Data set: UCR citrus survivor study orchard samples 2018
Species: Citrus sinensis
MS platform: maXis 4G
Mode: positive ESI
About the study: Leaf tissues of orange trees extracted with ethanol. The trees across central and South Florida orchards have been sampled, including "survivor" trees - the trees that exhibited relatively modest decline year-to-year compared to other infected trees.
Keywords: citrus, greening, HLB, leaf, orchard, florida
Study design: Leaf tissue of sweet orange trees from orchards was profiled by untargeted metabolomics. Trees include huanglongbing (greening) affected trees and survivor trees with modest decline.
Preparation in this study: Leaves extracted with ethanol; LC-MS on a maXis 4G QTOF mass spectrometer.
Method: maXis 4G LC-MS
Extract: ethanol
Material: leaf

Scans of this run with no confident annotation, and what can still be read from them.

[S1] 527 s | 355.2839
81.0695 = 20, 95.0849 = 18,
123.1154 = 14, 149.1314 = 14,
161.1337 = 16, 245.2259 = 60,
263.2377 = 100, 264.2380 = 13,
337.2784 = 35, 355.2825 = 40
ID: Composition C21H39O4+; not identified further.

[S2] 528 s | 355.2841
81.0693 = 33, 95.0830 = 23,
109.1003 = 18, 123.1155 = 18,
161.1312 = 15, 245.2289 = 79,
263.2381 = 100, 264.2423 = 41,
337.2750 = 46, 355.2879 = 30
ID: Composition C21H39O4+; not identified further.

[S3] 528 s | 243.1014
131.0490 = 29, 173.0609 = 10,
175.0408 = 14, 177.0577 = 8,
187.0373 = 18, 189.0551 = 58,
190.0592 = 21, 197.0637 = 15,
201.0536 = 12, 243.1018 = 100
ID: Composition C15H15O3+; not identified further. This scan alone may not settle the call.

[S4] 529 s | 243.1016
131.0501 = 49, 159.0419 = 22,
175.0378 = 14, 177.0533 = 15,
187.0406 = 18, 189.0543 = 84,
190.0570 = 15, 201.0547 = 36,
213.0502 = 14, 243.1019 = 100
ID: Composition C15H15O3+; not identified further. This scan alone may not settle the call. Estimated probability 0.97.
Ranked candidates for C15H16O4 [M+H-H2O]+: 12% Micromarin F, COc1ccc2ccc(=O)oc2c1CC=C(C)CO; 8% Auraptenol, C=C(C)C(O)Cc1c(OC)ccc2ccc(=O)oc12; 80% not listed
Peak formulas, by exact mass: m/z 243.1019 C15H15O3+ (precursor); m/z 201.0547 C12H9O3+; m/z 189.0543 C11H9O3+; m/z 177.0533 C10H9O3+; m/z 175.0378 C10H7O3+

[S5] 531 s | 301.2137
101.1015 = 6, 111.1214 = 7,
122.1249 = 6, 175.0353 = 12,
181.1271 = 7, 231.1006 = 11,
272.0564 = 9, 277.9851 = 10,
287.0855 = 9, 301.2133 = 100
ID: Composition C18H30NaO2+; not identified further. Another ion of the same compound would help confirm this.

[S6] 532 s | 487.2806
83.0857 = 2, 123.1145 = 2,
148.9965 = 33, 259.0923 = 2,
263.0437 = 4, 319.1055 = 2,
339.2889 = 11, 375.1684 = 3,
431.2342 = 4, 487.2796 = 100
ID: [M+Na]+ of C23H45O7P; a weak lead is CCCCCCCCC=CCCCCCCCC(=O)OCC(O)COP(=O)(O)OCC or something close to it. Class: Glycerophospholipids. This scan alone may not settle the call. Estimated probability 0.51.
Ranked candidates for C23H45O7P [M+Na]+: 37% CCCCCCCCC=CCCCCCCCC(=O)OCC(O)COP(=O)(O)OCC; 20% CCCCCCCCC=CCCCCCCCC(=O)OCC(O)COP(=O)(OC)OC; 43% not listed
Peak formulas, by exact mass: m/z 487.2796 C23H45NaO7P+ (precursor); m/z 339.2889 C21H39O3+; m/z 148.9965 C2H7NaO4P+; m/z 83.0857 C6H11+

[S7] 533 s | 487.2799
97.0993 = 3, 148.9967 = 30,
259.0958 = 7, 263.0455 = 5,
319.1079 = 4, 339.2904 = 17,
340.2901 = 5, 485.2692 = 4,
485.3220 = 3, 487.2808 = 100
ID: Composition C23H45NaO7P+; not identified further. This scan alone may not settle the call.

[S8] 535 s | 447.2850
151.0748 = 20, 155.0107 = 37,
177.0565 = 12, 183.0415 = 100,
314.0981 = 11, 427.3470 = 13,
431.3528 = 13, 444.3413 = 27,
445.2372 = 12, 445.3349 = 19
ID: Ion formula probably C25H39N2O5+. This scan alone may not settle the call.

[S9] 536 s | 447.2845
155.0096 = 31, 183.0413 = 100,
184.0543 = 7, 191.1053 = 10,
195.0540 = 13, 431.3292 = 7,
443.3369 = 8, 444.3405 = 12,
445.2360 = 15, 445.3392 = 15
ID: Ion formula probably C25H39N2O5+. This scan alone may not settle the call.

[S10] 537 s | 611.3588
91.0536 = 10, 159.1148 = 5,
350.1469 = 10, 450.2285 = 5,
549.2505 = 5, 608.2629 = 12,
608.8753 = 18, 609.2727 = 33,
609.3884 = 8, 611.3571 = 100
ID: By mass alone: 91.0536 C7H7+. Commonly read as 91.0536 (benzyl or tropylium), though other structures fit.

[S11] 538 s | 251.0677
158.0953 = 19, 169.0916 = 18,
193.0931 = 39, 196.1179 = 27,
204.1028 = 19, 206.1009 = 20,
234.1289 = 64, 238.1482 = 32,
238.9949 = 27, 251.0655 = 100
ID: Ion formula probably C14H12NaO3+. This scan alone may not settle the call.

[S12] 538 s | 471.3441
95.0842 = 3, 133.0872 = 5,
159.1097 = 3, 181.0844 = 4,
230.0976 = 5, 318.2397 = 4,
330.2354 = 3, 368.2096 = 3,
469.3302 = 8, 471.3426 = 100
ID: Ion formula probably C30H47O4+. This scan alone may not settle the call.

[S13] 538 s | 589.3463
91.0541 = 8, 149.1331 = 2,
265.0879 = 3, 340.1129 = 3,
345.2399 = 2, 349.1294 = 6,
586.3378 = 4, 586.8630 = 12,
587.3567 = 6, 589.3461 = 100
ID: By mass alone: 91.0541 C7H7+. Commonly read as 91.0541 (benzyl or tropylium), though other structures fit.

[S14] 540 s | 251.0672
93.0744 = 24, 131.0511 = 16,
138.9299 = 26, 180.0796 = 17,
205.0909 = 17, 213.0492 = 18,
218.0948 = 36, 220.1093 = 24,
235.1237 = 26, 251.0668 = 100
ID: Ion formula probably C14H12NaO3+. This scan alone may not settle the call. Some main peaks are unassigned, so the spectrum may be mixed.

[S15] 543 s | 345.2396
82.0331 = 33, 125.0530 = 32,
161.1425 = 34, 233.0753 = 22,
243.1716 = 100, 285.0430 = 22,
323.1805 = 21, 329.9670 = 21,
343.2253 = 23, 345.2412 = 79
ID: No annotation.

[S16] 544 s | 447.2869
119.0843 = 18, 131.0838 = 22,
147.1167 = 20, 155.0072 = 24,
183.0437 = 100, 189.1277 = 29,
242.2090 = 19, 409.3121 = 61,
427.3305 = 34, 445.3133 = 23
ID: By mass alone: 147.1167 C11H15+, 119.0843 C9H11+.

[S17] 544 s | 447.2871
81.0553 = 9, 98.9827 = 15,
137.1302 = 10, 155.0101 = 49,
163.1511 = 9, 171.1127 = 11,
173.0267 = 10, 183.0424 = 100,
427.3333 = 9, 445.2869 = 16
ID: Ion formula probably C23H44O6P+. Another ion of the same compound would help confirm this.

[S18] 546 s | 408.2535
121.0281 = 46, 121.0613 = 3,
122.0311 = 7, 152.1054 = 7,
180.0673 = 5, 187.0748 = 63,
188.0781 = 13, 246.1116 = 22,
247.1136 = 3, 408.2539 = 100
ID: Ion formula probably C26H34NO3+. This scan alone may not settle the call. Estimated probability 0.78.
Peak formulas, by exact mass: m/z 408.2539 C26H34NO3+ (precursor); m/z 246.1116 C14H16NO3+; m/z 187.0748 C12H11O2+; m/z 152.1054 C9H14NO+; m/z 121.0281 C7H5O2+

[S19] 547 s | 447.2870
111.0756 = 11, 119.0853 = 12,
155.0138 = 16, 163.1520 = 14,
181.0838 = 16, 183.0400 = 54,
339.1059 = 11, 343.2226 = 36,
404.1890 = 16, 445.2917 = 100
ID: By mass alone: 119.0853 C9H11+.

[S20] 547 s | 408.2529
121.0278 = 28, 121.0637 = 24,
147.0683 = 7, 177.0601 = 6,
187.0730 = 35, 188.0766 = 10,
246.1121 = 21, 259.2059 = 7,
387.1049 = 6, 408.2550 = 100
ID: No confident match or formula.

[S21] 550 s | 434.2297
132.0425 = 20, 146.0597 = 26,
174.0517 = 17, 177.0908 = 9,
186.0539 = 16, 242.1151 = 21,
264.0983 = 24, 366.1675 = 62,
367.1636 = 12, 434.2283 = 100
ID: Ion formula probably C23H28N7O2+. This scan alone may not settle the call. Estimated probability 0.72.
Ranked candidates for C23H27N7O2 [M+H]+: 24% CC(=O)c1cc2cnc(Nc3ccc(N4CCNCC4)cn3)nc2n(C2CCCC2)c1=O; 76% not listed
Peak formulas, by exact mass: m/z 434.2283 C23H28N7O2+ (precursor); m/z 367.1636 C22H19N6+; m/z 264.0983 C13H10N7+; m/z 186.0539 C11H8NO2+; m/z 177.0908 C11H13O2+; m/z 146.0597 C9H8NO+; m/z 132.0425 C6H4N4+•

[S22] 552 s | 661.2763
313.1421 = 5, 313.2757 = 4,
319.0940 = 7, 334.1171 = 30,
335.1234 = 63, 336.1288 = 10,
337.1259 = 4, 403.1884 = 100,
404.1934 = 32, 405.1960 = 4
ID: Ion C39H42NaO8+, likely [M+Na]+ of C39H42O8; structure open. Estimated probability 0.81.
Peak formulas, by exact mass: m/z 335.1234 C19H20NaO4+; m/z 313.1421 C19H21O4+

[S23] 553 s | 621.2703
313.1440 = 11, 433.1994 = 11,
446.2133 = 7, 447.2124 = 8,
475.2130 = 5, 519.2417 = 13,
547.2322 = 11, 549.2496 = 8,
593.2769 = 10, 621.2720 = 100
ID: Mass differences fit C6H10O4 to 475.2130.

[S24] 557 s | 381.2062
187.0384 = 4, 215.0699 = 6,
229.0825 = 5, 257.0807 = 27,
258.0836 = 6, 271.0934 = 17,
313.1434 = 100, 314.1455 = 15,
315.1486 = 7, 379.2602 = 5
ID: Ion C24H29O4+, likely [M+H]+ of C24H28O4; structure open. Class: Coumarins and derivatives. Estimated probability 0.84.
Ranked candidates for C24H28O4 [M+H]+: 48% Ponfolin, C=CC(C)(C)Oc1c2c(c(C(C)(C)C=C)c3oc(=O)ccc13)OC(C)(C)C=C2; 6% Clausarin, C=CC(C)(C)c1cc2c(O)c3c(c(C(C)(C)C=C)c2oc1=O)OC(C)(C)C=C3; 46% not listed
Peak formulas, by exact mass: m/z 313.1434 C19H21O4+; m/z 271.0934 C16H15O4+; m/z 257.0807 C15H13O4+; m/z 215.0699 C13H11O3+; m/z 187.0384 C11H7O3+

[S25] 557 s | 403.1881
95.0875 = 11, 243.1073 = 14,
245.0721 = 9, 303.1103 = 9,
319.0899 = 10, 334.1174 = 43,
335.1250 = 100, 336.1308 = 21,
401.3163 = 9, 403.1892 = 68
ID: Ion formula probably C24H28NaO4+. This scan alone may not settle the call.

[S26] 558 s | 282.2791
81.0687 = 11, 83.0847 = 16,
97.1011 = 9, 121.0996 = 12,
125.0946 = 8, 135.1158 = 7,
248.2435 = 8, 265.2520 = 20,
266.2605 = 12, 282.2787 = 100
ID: A weak lead: FA 18:1 amide, C18H35NO, [M+H]+. Estimated probability 0.57.
Peak formulas, by exact mass: m/z 282.2787 C18H36NO+ (precursor); m/z 265.2520 C18H33O+; m/z 135.1158 C10H15+; m/z 125.0946 C8H13O+; m/z 121.0996 C9H13+; m/z 97.1011 C7H13+; m/z 83.0847 C6H11+; m/z 81.0687 C6H9+

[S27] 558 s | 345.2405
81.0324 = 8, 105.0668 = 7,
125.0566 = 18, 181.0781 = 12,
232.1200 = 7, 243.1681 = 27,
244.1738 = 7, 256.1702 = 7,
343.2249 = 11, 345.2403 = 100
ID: Ion formula probably C20H34NaO3+. This scan alone may not settle the call.

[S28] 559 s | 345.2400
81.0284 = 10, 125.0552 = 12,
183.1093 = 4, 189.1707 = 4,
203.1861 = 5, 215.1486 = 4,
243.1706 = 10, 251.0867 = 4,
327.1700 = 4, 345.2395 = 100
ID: Ion formula probably C20H34NaO3+. This scan alone may not settle the call.

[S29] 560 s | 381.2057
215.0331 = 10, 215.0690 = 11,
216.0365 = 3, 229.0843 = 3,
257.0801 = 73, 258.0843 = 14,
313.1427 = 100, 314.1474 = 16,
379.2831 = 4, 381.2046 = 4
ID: Ion C24H29O4+, likely [M+H]+ of C24H28O4; structure open. Class: Coumarins and derivatives. Estimated probability 0.85.
Ranked candidates for C24H28O4 [M+H]+: 48% Ponfolin, C=CC(C)(C)Oc1c2c(c(C(C)(C)C=C)c3oc(=O)ccc13)OC(C)(C)C=C2; 6% Clausarin, C=CC(C)(C)c1cc2c(O)c3c(c(C(C)(C)C=C)c2oc1=O)OC(C)(C)C=C3; 46% not listed
Peak formulas, by exact mass: m/z 381.2046 C24H29O4+ (precursor); m/z 313.1427 C19H21O4+; m/z 257.0801 C15H13O4+; m/z 215.0690 C13H11O3+; m/z 215.0331 C12H7O4+

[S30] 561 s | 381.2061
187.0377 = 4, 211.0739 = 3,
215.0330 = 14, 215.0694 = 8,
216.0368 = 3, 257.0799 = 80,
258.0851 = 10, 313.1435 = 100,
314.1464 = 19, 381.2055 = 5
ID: Ion C24H29O4+, likely [M+H]+ of C24H28O4; structure open. Class: Coumarins and derivatives. Estimated probability 0.86.
Ranked candidates for C24H28O4 [M+H]+: 48% Ponfolin, C=CC(C)(C)Oc1c2c(c(C(C)(C)C=C)c3oc(=O)ccc13)OC(C)(C)C=C2; 6% Clausarin, C=CC(C)(C)c1cc2c(O)c3c(c(C(C)(C)C=C)c2oc1=O)OC(C)(C)C=C3; 46% not listed
Peak formulas, by exact mass: m/z 381.2055 C24H29O4+ (precursor); m/z 313.1435 C19H21O4+; m/z 257.0799 C15H13O4+; m/z 215.0694 C13H11O3+; m/z 215.0330 C12H7O4+

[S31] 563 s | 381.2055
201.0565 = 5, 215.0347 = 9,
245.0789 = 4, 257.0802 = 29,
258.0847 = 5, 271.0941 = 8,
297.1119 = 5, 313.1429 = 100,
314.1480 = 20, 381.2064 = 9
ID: Ion C24H29O4+, likely [M+H]+ of C24H28O4; structure open. Class: Coumarins and derivatives. Estimated probability 0.85.
Ranked candidates for C24H28O4 [M+H]+: 48% Ponfolin, C=CC(C)(C)Oc1c2c(c(C(C)(C)C=C)c3oc(=O)ccc13)OC(C)(C)C=C2; 6% Clausarin, C=CC(C)(C)c1cc2c(O)c3c(c(C(C)(C)C=C)c2oc1=O)OC(C)(C)C=C3; 46% not listed
Peak formulas, by exact mass: m/z 381.2064 C24H29O4+ (precursor); m/z 313.1429 C19H21O4+; m/z 297.1119 C18H17O4+; m/z 271.0941 C16H15O4+; m/z 257.0802 C15H13O4+

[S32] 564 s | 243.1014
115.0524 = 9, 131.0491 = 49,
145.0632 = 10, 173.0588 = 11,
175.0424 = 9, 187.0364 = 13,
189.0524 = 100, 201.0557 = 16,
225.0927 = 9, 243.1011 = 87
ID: Composition C15H15O3+; not identified further. This scan alone may not settle the call. Estimated probability 0.98.
Ranked candidates: 9% Meranzin, COc1ccc2ccc(=O)oc2c1CC(O)C(C)(C)O as [M+H-2H2O]+; 8% Micromarin F, COc1ccc2ccc(=O)oc2c1CC=C(C)CO as [M+H-H2O]+; 6% Auraptenol, C=C(C)C(O)Cc1c(OC)ccc2ccc(=O)oc12 as [M+H-H2O]+; 4% 8-(2,3-dihydroxypentyl)-7-methoxychromen-2-one, CCC(O)C(O)Cc1c(OC)ccc2ccc(=O)oc12 as [M+H-2H2O]+; 73% not listed
Peak formulas, by exact mass: m/z 243.1011 C15H15O3+ (precursor); m/z 189.0524 C11H9O3+; m/z 173.0588 C11H9O2+; m/z 145.0632 C10H9O+; m/z 131.0491 C9H7O+

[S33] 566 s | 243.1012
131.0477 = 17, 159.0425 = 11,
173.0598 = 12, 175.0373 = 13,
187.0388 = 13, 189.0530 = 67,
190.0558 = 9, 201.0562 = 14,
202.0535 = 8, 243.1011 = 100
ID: Composition C15H15O3+; not identified further. This scan alone may not settle the call. Estimated probability 0.98.
Ranked candidates: 9% Meranzin, COc1ccc2ccc(=O)oc2c1CC(O)C(C)(C)O as [M+H-2H2O]+; 8% Micromarin F, COc1ccc2ccc(=O)oc2c1CC=C(C)CO as [M+H-H2O]+; 6% Auraptenol, C=C(C)C(O)Cc1c(OC)ccc2ccc(=O)oc12 as [M+H-H2O]+; 4% 8-(2,3-dihydroxypentyl)-7-methoxychromen-2-one, CCC(O)C(O)Cc1c(OC)ccc2ccc(=O)oc12 as [M+H-2H2O]+; 73% not listed
Peak formulas, by exact mass: m/z 243.1011 C15H15O3+ (precursor); m/z 189.0530 C11H9O3+; m/z 187.0388 C11H7O3+; m/z 175.0373 C10H7O3+; m/z 173.0598 C11H9O2+; m/z 159.0425 C10H7O2+; m/z 131.0477 C9H7O+

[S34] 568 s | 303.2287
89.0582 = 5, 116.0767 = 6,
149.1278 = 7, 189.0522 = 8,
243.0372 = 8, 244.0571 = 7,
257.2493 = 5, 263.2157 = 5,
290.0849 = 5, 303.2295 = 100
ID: Composition C18H32NaO2+; not identified further. Another ion of the same compound would help confirm this.
